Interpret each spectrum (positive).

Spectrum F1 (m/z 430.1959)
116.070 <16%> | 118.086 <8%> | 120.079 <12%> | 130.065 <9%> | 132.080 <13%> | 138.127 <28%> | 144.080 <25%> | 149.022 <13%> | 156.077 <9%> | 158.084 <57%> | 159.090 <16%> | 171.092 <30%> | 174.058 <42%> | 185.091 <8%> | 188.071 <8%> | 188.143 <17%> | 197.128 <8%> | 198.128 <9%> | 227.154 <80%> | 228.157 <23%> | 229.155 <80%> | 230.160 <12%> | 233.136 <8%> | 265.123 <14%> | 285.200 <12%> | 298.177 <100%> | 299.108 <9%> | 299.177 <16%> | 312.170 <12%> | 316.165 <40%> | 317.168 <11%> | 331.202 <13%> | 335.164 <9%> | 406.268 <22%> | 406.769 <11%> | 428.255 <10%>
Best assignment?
Ranked ion formulas (unconfirmed): C22H28N3O6+ (90% of fragment height). Low-mass fragments fit 118.086 C5H12NO2+, 116.070 C5H10NO2+. It comes off at 6.3 min.

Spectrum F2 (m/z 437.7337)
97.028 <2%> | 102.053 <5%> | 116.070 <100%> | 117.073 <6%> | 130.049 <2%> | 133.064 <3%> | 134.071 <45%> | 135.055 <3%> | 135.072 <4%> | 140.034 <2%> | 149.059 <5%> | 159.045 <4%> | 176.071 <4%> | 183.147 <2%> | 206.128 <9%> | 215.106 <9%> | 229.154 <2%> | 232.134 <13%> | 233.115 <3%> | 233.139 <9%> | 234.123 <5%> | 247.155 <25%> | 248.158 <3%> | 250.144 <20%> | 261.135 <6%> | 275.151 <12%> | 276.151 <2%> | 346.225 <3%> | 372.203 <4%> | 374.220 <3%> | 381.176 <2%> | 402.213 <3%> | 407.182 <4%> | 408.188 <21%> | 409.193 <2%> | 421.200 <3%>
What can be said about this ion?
Low-mass fragments fit 116.070 C5H10NO2+, 102.053 C4H8NO2+. It comes off at 6.1 min.

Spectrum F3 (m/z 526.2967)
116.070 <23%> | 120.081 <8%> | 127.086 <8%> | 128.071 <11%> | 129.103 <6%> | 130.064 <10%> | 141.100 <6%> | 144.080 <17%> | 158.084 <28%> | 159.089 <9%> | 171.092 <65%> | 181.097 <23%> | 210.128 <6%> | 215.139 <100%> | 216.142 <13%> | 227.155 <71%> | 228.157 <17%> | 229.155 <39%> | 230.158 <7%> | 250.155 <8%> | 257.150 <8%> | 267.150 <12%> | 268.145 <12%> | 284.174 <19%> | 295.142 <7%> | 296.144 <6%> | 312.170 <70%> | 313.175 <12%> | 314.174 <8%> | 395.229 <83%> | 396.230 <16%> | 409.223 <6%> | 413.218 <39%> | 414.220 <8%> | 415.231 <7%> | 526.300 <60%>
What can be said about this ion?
Low-mass fragments fit 128.071 C6H10NO2+, 116.070 C5H10NO2+. It comes off at 6.2 min.

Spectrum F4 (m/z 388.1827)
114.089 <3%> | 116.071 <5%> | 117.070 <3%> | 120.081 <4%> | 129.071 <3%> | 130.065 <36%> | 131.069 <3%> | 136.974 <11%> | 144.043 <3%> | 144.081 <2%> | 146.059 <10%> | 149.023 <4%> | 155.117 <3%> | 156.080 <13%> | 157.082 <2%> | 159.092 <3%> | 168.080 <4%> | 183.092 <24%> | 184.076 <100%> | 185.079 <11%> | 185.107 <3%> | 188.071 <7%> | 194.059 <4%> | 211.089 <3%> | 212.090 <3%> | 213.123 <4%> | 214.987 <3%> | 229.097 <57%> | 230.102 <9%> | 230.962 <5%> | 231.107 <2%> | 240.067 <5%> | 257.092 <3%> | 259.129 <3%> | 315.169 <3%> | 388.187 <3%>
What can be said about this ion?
Ranked ion formulas (unconfirmed): C20H26N3O5+ (89% of fragment height). The first would be C20H25N3O5 as [M+H]+. Under C20H26N3O5+: fragment formulas: 213.123 C10H17N2O3+, 188.071 C11H10NO2+, 184.076 C12H10NO+, 183.092 C12H11N2+, 168.080 C12H10N+, 156.080 C11H10N+, 149.023 C8H5O3+, 146.059 C9H8NO+, 130.065 C9H8N+, 116.071 C5H10NO2+. It comes off at 6.3 min.

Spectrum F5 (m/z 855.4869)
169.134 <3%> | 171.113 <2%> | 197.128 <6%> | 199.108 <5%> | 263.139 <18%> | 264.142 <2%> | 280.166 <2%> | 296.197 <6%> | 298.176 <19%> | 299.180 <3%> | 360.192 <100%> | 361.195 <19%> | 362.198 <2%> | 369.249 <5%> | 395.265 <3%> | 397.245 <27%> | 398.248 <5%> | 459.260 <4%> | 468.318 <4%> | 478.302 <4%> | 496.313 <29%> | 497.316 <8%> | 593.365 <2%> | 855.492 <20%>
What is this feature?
[M+H]+ of C43H66N8O10; a weak lead is CC(C)C(NC(=O)C(NC(=O)C1CCCN1C(=O)C(N)C(C)O)C(C)C)C(=O)NC(C(=O)N1CCCC1C(=O)N1CCCC1C(=O)NC(Cc1ccccc1)C(=O)O)C(C)C or something close to it. Confidence 0.62. It comes off at 6.0 min.
Possible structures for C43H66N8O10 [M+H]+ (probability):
- CC(C)C(NC(=O)C(NC(=O)C1CCCN1C(=O)C(N)C(C)O)C(C)C)C(=O)NC(C(=O)N1CCCC1C(=O)N1CCCC1C(=O)NC(Cc1ccccc1)C(=O)O)C(C)C 0.62
- something else 0.38
Annotated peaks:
- 197.128 C10H17N2O2+
- 199.108 C9H15N2O3+
- 855.492 precursor

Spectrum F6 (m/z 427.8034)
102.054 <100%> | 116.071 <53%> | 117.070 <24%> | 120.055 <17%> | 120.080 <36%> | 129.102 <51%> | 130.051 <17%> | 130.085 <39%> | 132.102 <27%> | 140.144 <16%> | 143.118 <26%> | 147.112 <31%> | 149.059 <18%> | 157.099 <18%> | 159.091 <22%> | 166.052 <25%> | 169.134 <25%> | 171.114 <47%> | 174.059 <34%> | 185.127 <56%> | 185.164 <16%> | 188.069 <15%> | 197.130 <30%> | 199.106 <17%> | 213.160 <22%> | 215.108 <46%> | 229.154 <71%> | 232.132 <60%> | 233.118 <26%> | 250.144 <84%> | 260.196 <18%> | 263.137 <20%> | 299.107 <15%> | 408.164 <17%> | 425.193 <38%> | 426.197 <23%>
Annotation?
Low-mass fragments fit 140.144 C9H18N+, 116.071 C5H10NO2+, 102.054 C4H8NO2+. It comes off at 6.2 min.

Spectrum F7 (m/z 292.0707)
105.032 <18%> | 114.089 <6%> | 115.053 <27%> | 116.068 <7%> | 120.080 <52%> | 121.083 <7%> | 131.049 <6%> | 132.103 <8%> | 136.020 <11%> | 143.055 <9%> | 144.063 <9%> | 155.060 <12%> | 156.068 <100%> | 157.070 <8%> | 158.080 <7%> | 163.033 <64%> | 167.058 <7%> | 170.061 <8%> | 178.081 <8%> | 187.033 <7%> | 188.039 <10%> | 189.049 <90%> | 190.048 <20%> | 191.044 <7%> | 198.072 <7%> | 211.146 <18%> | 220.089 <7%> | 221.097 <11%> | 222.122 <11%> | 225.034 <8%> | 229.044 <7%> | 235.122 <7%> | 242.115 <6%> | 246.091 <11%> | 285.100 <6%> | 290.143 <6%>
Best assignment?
Ranked ion formulas (unconfirmed): C13H14N3O3S+ (81% of fragment height). It comes off at 6.3 min.

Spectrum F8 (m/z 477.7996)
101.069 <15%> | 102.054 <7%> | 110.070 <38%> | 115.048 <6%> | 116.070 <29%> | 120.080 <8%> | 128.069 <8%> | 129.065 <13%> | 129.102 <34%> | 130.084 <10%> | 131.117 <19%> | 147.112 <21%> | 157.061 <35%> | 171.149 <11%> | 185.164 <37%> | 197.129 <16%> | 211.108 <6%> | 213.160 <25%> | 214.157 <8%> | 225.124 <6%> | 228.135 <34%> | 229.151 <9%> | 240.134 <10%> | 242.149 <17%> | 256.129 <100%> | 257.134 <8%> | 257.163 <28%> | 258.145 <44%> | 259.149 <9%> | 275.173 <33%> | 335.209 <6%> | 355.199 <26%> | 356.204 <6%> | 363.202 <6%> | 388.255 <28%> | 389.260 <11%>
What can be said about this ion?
Low-mass fragments fit 116.070 C5H10NO2+, 115.048 C4H7N2O2+, 102.054 C4H8NO2+, 101.069 C4H9N2O+. It comes off at 6.3 min.

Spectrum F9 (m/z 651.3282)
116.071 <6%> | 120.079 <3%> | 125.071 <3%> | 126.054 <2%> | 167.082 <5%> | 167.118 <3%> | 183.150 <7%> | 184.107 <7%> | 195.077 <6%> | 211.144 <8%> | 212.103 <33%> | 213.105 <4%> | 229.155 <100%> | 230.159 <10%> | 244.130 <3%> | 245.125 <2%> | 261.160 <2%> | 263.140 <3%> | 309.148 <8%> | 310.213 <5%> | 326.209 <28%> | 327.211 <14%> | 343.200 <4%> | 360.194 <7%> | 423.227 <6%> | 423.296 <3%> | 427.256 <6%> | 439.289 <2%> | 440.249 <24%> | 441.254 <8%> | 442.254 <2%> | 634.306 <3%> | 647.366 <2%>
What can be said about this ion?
C30H47N6O10+; most likely C30H46N6O10 as [M+H]+. No structure assigned. This scan alone may not settle the call. Confidence 0.87. It comes off at 6.0 min.
Annotated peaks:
- 116.071 C5H10NO2+
- 167.082 C8H11N2O2+
- 184.107 C8H14N3O2+
- 195.077 C9H11N2O3+
- 211.144 C11H19N2O2+
- 212.103 C9H14N3O3+

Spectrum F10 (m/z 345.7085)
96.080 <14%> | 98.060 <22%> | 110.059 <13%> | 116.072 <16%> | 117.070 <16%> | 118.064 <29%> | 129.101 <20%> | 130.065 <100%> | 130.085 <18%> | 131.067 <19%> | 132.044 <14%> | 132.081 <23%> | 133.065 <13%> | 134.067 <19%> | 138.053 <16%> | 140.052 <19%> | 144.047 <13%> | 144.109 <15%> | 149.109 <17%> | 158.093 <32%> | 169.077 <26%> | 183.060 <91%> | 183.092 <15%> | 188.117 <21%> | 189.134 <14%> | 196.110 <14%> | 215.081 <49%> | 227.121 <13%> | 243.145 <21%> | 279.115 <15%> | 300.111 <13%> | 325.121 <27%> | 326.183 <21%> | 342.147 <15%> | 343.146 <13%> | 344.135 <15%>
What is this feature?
Low-mass fragments fit 116.072 C5H10NO2+. It comes off at 6.0 min.

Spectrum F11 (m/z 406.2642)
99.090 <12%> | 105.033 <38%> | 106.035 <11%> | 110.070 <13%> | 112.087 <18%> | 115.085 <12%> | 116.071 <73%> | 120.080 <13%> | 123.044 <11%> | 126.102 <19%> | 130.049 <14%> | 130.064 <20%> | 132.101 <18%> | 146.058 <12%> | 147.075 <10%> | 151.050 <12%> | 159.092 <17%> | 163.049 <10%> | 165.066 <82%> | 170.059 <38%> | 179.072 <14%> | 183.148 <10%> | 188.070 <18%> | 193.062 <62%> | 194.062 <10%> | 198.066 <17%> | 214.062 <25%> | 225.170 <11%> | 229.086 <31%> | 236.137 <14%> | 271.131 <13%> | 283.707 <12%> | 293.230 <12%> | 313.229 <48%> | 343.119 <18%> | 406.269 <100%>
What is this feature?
Low-mass fragments fit 116.071 C5H10NO2+, 115.085 C5H11N2O+, 99.090 C5H11N2+. It comes off at 6.2 min.

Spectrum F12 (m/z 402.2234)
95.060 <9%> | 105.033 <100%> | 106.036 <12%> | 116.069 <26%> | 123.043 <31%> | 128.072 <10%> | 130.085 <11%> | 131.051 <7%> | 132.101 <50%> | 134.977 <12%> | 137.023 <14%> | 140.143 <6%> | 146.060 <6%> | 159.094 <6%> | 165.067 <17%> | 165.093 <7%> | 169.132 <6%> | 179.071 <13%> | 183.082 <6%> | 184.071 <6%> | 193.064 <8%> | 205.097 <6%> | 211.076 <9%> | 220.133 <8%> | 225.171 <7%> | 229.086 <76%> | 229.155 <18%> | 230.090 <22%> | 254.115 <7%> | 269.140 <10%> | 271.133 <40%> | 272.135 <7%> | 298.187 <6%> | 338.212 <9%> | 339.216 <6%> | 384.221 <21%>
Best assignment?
Low-mass fragments fit 140.143 C9H18N+, 128.072 C6H10NO2+, 116.069 C5H10NO2+. It comes off at 6.3 min.

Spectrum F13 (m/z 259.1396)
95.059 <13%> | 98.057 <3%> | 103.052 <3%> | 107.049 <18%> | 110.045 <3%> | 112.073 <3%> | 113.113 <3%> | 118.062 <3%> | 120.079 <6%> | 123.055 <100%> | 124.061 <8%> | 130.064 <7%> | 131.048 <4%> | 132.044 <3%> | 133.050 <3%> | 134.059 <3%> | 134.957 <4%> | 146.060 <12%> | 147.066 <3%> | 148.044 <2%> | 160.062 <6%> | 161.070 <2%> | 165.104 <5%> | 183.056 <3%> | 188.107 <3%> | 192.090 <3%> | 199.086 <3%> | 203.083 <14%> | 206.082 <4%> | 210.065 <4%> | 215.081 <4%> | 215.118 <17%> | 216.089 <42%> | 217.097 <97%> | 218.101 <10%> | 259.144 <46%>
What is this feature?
[M+H]+ of C15H18N2O2; best candidate, uncertain: lumizinone A, CC(C)Cc1ncc(Cc2ccc(O)cc2)[nH]c1=O. This scan alone may not settle the call. Confidence 0.65. It comes off at 6.1 min.
Possible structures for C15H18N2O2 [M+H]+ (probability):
- lumizinone A, CC(C)Cc1ncc(Cc2ccc(O)cc2)[nH]c1=O 0.65
- something else 0.35
Annotated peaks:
- 95.059 C5H7N2+
- 107.049 C7H7O+
- 123.055 C6H7N2O+
- 130.064 C9H8N+
- 131.048 C9H7O+
- 146.060 C9H8NO+
- 215.118 C13H15N2O+ (loss of C2H4O)
- 217.097 C12H13N2O2+ (loss of C3H6)
- 259.144 precursor

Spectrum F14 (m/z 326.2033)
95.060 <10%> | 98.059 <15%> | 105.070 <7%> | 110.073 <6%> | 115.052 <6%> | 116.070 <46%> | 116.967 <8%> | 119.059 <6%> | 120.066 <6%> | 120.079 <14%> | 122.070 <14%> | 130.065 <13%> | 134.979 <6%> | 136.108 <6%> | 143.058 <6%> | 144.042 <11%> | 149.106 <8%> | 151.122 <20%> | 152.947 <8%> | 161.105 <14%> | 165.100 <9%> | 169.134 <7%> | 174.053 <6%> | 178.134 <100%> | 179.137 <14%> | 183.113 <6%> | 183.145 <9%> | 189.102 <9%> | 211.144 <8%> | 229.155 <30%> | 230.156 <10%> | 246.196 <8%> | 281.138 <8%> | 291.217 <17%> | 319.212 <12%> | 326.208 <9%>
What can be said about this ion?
C16H28N3O4+; most likely C16H27N3O4 as [M+H]+. No structure assigned. This scan alone may not settle the call. Confidence 0.70. It comes off at 6.1 min.
Annotated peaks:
- 95.060 C5H7N2+
- 98.059 C5H8NO+
- 105.070 C8H9+
- 115.052 C9H7+
- 116.070 C5H10NO2+
- 119.059 C7H7N2+
- 122.070 C6H8N3+
- 130.065 C9H8N+
- 136.108 C4H14N3O2+
- 143.058 C9H7N2+
- 144.042 C9H6NO+
- 149.106 C9H13N2+
- 151.122 C9H15N2+
- 161.105 C10H13N2+
- 165.100 C9H13N2O+
- 169.134 C9H17N2O+
- 174.053 C10H8NO2+
- 183.113 C9H15N2O2+
- 211.144 C11H19N2O2+
- 246.196 C15H24N3+ (loss of CH4O4)
- 326.208 precursor

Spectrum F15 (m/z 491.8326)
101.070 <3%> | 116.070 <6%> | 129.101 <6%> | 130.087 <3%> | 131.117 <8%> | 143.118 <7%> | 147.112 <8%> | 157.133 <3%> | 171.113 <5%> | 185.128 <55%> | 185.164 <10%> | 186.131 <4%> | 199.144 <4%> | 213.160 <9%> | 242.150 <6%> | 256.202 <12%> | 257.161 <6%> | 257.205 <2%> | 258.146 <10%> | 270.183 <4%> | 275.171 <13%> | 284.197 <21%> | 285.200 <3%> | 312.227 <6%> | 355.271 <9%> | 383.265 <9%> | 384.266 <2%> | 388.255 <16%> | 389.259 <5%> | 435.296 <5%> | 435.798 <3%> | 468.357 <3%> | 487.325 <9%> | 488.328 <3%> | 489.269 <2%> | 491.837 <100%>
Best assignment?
Low-mass fragments fit 116.070 C5H10NO2+, 101.070 C4H9N2O+. It comes off at 6.1 min.

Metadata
Source: Photorhabdus or Xenorhabdus
Acquired on: impact
Preparation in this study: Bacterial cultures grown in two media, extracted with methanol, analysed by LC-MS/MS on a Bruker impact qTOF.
Extract: methanol
Method: Bruker impact qTOF LC-MS/MS
Material: bacterial culture extract
Data set: PhotoXeno Thai screen
